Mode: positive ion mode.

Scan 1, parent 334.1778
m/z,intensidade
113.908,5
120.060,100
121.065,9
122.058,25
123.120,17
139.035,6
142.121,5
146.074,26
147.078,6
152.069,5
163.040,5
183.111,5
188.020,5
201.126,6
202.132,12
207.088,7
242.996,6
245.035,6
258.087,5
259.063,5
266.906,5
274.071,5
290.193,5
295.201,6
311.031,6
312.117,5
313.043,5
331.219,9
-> Ranked ion formulas (unconfirmed): C14H28N3O4S+ 0.11. Eluted at 2.9 min.

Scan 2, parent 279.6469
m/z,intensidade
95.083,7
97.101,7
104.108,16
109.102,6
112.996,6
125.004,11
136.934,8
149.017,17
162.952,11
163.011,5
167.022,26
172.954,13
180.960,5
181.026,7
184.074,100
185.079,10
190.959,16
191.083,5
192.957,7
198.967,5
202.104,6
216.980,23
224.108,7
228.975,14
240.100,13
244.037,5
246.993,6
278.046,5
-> No confident match or formula. Eluted at 5.8 min.

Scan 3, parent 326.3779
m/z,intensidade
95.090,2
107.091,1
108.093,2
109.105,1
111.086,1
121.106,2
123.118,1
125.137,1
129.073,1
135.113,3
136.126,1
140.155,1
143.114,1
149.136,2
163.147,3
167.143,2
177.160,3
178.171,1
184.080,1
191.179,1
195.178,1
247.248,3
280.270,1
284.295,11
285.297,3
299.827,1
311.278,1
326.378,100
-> Ion formula probably C22H48N+. Eluted at 7.8 min.

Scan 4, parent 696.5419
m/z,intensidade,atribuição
206.191,100,C14H24N+
207.193,16,
234.222,12,C16H28N+
516.479,15,C34H62NO2+ (loss of C6H12O6)
517.478,5,C38H61+ (loss of C2H13NO8)
-> Tentatively the lipid HexCer 34:3;O2 (C40H73NO8, [M+H]+). Eluted at 8.7 min.

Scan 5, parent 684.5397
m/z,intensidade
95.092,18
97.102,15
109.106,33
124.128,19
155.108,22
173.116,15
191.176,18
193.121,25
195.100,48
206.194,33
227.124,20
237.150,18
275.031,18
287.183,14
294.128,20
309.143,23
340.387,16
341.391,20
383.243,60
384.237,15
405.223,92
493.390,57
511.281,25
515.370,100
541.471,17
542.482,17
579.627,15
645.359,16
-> Low-mass fragments fit 155.108 C9H15O2+, 97.102 C7H13+. Eluted at 8.9 min.

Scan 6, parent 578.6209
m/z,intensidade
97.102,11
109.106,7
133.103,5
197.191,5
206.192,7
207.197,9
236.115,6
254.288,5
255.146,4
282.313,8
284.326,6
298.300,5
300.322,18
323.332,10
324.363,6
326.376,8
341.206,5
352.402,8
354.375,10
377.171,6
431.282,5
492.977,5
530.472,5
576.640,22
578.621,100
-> Low-mass fragments fit 133.103 C10H13+, 97.102 C7H13+. Eluted at 10.1 min.

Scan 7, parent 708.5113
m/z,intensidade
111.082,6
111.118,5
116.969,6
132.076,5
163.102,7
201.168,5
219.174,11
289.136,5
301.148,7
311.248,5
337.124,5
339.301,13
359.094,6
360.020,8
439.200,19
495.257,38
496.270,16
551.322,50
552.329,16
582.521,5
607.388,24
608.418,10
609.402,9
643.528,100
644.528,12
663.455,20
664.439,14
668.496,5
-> Low-mass fragments fit 111.118 C8H15+, 111.082 C7H11O+. Eluted at 11.3 min.

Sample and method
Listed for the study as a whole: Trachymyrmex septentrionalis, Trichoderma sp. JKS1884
MS platform: maXis
Study design: Fungus gardens of the fungus-growing ant Trachymyrmex septentrionalis were treated with Trichoderma sp. JKS1884 or PBS control or left untreated (dry), with or without ants. Fungus garden and ant extracts were sampled at day 0, 2 and 4 to follow metabolite changes during colonization.
Run details: material: ants; time: day 2; extract: dichloromethane:methanol 2:1; treatment: Trichoderma sp. JKS1884
Study: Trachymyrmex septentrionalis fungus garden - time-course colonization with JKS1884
